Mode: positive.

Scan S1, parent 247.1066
86.0782; 12 | 118.0596; 13 | 120.0780; 18 | 121.0812; 13 | 128.0578; 14 | 144.0780; 24 C10H10N+ | 146.0589; 27 C9H8NO+ | 156.0791; 100 C11H10N+ | 170.0576; 11 C11H8NO+ | 174.0924; 27 | 177.1036; 11 | 205.0940; 27 C11H13N2O2+ | 215.1341; 12 | 230.0810; 25 C13H12NO3+
Annotation: Tentative composition C13H15N2O3+. (p = 0.57). tR 1.4 min.
Ranked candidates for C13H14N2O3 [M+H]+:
  Hyrtioreticulin C, CC1NC(C(=O)O)Cc2c[nH]c3ccc(O)c1c23 7%
  4-[5-(aminomethyl)-2-oxo-3H-indol-1-yl]but-2-enoic acid, NCc1ccc2c(c1)CC(=O)N2CC=CC(=O)O 4%
  NC1CCc2cccc3c2N(C1=O)C(C(=O)O)C3 4%
  none of these 85%

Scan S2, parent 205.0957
101.0233; 6 | 111.0425; 6 C6H7O2+ | 114.0401; 17 | 120.0785; 87 C8H10N+ | 121.0846; 6 | 130.0424; 7 | 131.0486; 15 C9H7O+ | 146.0607; 7 | 148.0737; 12 C9H10NO+ | 160.0651; 9 | 168.0189; 6 | 177.0996; 25 C10H13N2O+ | 177.1257; 7 | 205.0959; 100 precursor
Annotation: Tentative composition C11H13N2O2+. (p = 0.73). tR 1.4 min.
Ranked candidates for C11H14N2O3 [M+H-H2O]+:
  Glycyl-phenylalanine, NCC(=O)NC(Cc1ccccc1)C(=O)O 26%
  none of these 74%

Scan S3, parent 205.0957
91.0516; 8 | 103.0527; 26 C8H7+ | 113.0530; 5 | 114.0391; 16 | 120.0794; 100 C8H10N+ | 121.0860; 5 | 131.0477; 16 C9H7O+ | 132.0797; 24 C9H10N+ | 145.0818; 6 | 177.1021; 10 C10H13N2O+ | 188.0161; 6 | 188.0665; 7 | 201.0235; 6 | 205.0942; 31 precursor
Annotation: [M+H]+ of C11H12N2O2; a weak lead is O=C1CNC(=O)C(Cc2ccccc2)N1 or something close to it. Class: Carboxylic acids and derivatives. (p = 0.55). tR 1.4 min.
Ranked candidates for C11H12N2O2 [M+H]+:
  O=C1CNC(=O)C(Cc2ccccc2)N1 55%
  none of these 45%

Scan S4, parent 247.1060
118.0593; 8 | 120.0793; 18 C8H10N+ | 128.0582; 27 | 129.0681; 12 C10H9+ | 130.0640; 27 C9H8N+ | 132.0776; 13 | 143.0664; 8 | 144.0766; 13 | 154.0596; 8 | 156.0802; 100 C11H10N+ | 157.0826; 11 | 170.0636; 14 | 174.0923; 37 | 230.0797; 35 C13H12NO3+
Annotation: C13H15N2O3+; most likely C13H14N2O3 as [M+H]+. No structure assigned. A better scan would help confirm this. (p = 0.80). tR 1.4 min.
Ranked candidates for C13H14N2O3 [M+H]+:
  O=C(O)C1Cc2c([nH]c3ccccc23)C(CO)N1 34%
  3-(3-acetylindol-3-yl)-2-aminopropanoic acid, CC(=O)C1(CC(N)C(=O)O)C=Nc2ccccc21 7%
  2-amino-5-(1H-indol-3-yl)-4-oxopentanoic acid, NC(CC(=O)Cc1c[nH]c2ccccc12)C(=O)O 6%
  N-Acetyltryptophan, CC(=O)NC(Cc1c[nH]c2ccccc12)C(=O)O 5%
  none of these 48%

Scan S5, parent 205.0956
103.0535; 7 C8H7+ | 114.0391; 6 | 120.0798; 100 C8H10N+ | 130.0673; 5 | 131.0527; 9 | 132.0806; 15 C9H10N+ | 133.0866; 6 | 141.0756; 5 | 148.0717; 4 | 159.0916; 7 C10H11N2+ | 160.0338; 4 | 177.0995; 17 C10H13N2O+ | 200.0792; 5 | 205.0963; 63 precursor
Annotation: [M+H]+ of C11H12N2O2; a weak lead is O=C1CNC(=O)C(Cc2ccccc2)N1 or something close to it. Class: Carboxylic acids and derivatives. (p = 0.55). tR 1.4 min.
Ranked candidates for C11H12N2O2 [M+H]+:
  O=C1CNC(=O)C(Cc2ccccc2)N1 55%
  none of these 45%

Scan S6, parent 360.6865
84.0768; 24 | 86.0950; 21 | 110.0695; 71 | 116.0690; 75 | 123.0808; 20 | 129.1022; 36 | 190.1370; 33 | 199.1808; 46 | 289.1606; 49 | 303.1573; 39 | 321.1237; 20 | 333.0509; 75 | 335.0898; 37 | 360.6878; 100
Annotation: Small ions: 123.0808 C8H11O+, 116.0690 C5H10NO2+, 86.0950 C5H12N+. Commonly read as 86.0950 (leucine or isoleucine immonium), though other structures fit. No confident formula. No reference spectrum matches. tR 1.4 min.

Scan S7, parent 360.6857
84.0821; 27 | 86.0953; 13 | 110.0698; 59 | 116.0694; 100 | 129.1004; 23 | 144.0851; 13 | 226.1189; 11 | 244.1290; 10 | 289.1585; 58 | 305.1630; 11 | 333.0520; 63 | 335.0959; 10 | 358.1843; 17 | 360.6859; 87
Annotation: Small ions: 116.0694 C5H10NO2+, 86.0953 C5H12N+. No confident formula. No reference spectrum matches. tR 1.5 min.

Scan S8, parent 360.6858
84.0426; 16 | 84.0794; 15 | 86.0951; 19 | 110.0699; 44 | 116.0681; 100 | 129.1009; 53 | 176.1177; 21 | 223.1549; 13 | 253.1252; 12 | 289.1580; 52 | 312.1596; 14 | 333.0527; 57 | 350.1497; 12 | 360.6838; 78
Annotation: Small ions: 116.0681 C5H10NO2+, 86.0951 C5H12N+, 84.0794 C5H10N+. Commonly read as 86.0951 (leucine or isoleucine immonium), though other structures fit. No confident formula. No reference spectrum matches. tR 1.5 min.

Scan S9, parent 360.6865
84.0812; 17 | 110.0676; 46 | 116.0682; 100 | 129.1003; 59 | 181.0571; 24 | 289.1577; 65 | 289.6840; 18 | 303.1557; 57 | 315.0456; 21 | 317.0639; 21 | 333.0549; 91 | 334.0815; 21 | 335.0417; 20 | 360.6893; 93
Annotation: Small ions: 116.0682 C5H10NO2+, 84.0812 C5H10N+. Commonly read as 84.0812 (lysine or pipecolate immonium), though other structures fit. No confident formula. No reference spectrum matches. tR 1.5 min.

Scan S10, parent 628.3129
104.0539; 11 | 104.1427; 3 | 130.0862; 4 C6H12NO2+ | 191.0168; 3 | 244.1669; 27 C16H22NO+ | 245.1696; 3 | 261.1227; 6 | 267.0409; 3 | 276.1621; 3 | 280.1001; 4 | 317.0831; 3 | 367.1455; 3 C17H23N2O7+ | 433.0734; 3 | 628.3135; 100 precursor
Annotation: C27H46N7O8S+; most likely C27H45N7O8S as [M+H]+. No structure assigned. Class: Polypeptides. A better scan would help confirm this. (p = 0.89). tR 1.5 min.
Ranked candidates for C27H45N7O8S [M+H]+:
  CSCCC(NC(=O)C(C)NC(=O)C1CCC(=O)N1)C(=O)NC(C)C(=O)N1CCCC1C(=O)NC(CCCCN)C(=O)O (in silico) 16%
  none of these 84%

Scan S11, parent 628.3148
84.0796; 4 C5H10N+ | 104.0523; 20 C4H10NS+ | 129.1032; 6 | 130.0863; 5 C6H12NO2+ | 136.0770; 4 C5H14NOS+ | 147.1179; 5 C8H19S+ | 155.0794; 5 C7H11N2O2+ | 183.0769; 4 | 226.1546; 5 | 235.0689; 4 | 244.1639; 17 C11H22N3O3+ | 314.1193; 4 | 317.0889; 4 | 628.3111; 100 precursor
Annotation: C27H46N7O8S+; most likely C27H45N7O8S as [M+H]+. No structure assigned. Class: Polypeptides. A better scan would help confirm this. (p = 0.89). tR 1.5 min.
Ranked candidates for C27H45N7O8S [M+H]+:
  CSCCC(NC(=O)C(C)NC(=O)C1CCC(=O)N1)C(=O)NC(C)C(=O)N1CCCC1C(=O)NC(CCCCN)C(=O)O (in silico) 16%
  none of these 84%

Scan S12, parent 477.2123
130.0622; 2 | 132.0791; 2 | 143.0730; 4 | 144.0795; 100 C10H10N+ | 145.0840; 15 | 217.0968; 79 C12H13N2O2+ | 218.1010; 9 | 283.1041; 17 | 335.0890; 2
Annotation: Tentative composition C26H29N4O5+. (p = 0.67). tR 1.5 min.

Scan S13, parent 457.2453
84.0791; 4 | 107.0505; 4 | 119.0521; 4 | 136.0736; 13 C8H10NO+ | 153.0690; 5 C12H9+ | 155.0797; 7 C7H11N2O2+ | 169.1345; 7 | 197.1263; 58 C10H17N2O2+ | 198.1259; 4 C14H16N+ | 233.1284; 4 | 261.1225; 100 C14H17N2O3+ | 262.1236; 17 | 280.0988; 4 | 360.6855; 9
Annotation: [M+H]+ of C24H32N4O5; a weak lead is Mabetailiamide, CC(C)C1NC(=O)C2CCCN2C(=O)C(Cc2ccc(O)cc2)NC(=O)C2CCCN2C1=O or something close to it. Class: Carboxylic acids and derivatives. (p = 0.57). tR 1.5 min.
Ranked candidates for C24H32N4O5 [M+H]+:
  Mabetailiamide, CC(C)C1NC(=O)C2CCCN2C(=O)C(Cc2ccc(O)cc2)NC(=O)C2CCCN2C1=O 57%
  none of these 43%

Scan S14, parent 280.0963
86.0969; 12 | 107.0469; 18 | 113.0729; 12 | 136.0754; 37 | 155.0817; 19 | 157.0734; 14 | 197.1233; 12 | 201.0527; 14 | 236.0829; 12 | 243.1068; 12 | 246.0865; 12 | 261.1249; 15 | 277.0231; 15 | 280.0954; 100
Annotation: Small ions: 86.0969 C5H12N+. Commonly read as 86.0969 (leucine or isoleucine immonium), though other structures fit. No confident formula. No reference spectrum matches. tR 1.5 min.

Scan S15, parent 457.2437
98.0611; 3 | 107.0476; 10 C7H7O+ | 136.0758; 17 C8H10NO+ | 153.0710; 3 | 154.0722; 11 | 155.0806; 7 C7H11N2O2+ | 169.1322; 5 C9H17N2O+ | 197.1278; 74 C10H17N2O2+ | 198.1331; 7 | 215.1217; 3 | 233.1321; 7 C18H17+ | 261.1221; 100 C14H17N2O3+ | 262.1239; 16 | 360.6886; 3
Annotation: [M+H]+ of C24H32N4O5; a weak lead is Mabetailiamide, CC(C)C1NC(=O)C2CCCN2C(=O)C(Cc2ccc(O)cc2)NC(=O)C2CCCN2C1=O or something close to it. Class: Carboxylic acids and derivatives. (p = 0.58). tR 1.6 min.
Ranked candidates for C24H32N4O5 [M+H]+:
  Mabetailiamide, CC(C)C1NC(=O)C2CCCN2C(=O)C(Cc2ccc(O)cc2)NC(=O)C2CCCN2C1=O 58%
  none of these 42%

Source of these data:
Source given for the study: Escherichia coli
Instrument: maXis 4G
Extract: solid-phase extraction, methanol eluate
Material: culture supernatant
Medium: tryptic soy broth
Dataset: AMG Bloom Attack
Repository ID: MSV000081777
